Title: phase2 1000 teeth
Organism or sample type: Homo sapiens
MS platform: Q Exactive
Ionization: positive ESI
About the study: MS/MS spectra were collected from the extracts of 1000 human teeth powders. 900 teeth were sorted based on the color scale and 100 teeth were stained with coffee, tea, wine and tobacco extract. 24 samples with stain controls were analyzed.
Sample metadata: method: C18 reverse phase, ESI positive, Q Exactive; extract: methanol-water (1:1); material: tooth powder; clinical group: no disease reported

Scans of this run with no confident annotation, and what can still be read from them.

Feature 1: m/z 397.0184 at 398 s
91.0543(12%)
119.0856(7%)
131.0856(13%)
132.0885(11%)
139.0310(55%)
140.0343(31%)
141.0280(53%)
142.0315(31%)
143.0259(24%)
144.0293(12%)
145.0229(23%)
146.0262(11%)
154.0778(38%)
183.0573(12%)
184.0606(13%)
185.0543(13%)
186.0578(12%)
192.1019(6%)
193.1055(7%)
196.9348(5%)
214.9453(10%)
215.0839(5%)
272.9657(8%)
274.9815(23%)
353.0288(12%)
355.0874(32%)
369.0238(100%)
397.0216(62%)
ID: Precursor loses CO to 369.0238, CO2 to 353.0288. Low-mass fragments fit 144.0293 C5H6NO4+, 140.0343 C6H6NO3+, 131.0856 C10H11+, 119.0856 C9H11+, 91.0543 C7H7+. Formula: undetermined. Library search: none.

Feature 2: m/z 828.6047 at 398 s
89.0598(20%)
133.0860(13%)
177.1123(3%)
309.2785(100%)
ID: Tentatively CCCCCCCCC=CCCCCCCCC(=O)OCCOCCOCCOCCOCCOCCOCCOCCOCCOCCOCCOCCO or a related isomer (C42H82O14, [M+NH4]+).
Candidates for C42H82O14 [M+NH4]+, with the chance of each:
- 0.68 CCCCCCCCC=CCCCCCCCC(=O)OCCOCCOCCOCCOCCOCCOCCOCCOCCOCCOCCOCCO
- 0.32 not listed
Peak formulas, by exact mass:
- 309.2785: C20H37O2+
- 133.0860: C6H13O3+
- 89.0598: C4H9O2+

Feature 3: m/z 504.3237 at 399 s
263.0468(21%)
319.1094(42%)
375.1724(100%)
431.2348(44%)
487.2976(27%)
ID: [M+NH4]+ of C29H43O4P; best candidate, uncertain: CC(C)(C)c1cc2c(c(C(C)(C)C)c1)OP(=O)(O)Oc1c(cc(C(C)(C)C)cc1C(C)(C)C)C2.
Candidates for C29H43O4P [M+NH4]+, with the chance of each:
- 0.63 CC(C)(C)c1cc2c(c(C(C)(C)C)c1)OP(=O)(O)Oc1c(cc(C(C)(C)C)cc1C(C)(C)C)C2
- 0.37 not listed
Peak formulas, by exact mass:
- 487.2976: C29H44O4P+ (NH3 lost)
- 431.2348: C25H36O4P+ (C4H11N lost)
- 375.1724: C21H28O4P+ (C8H19N lost)
- 319.1094: C17H20O4P+ (C12H27N lost)
- 263.0468: C13H12O4P+
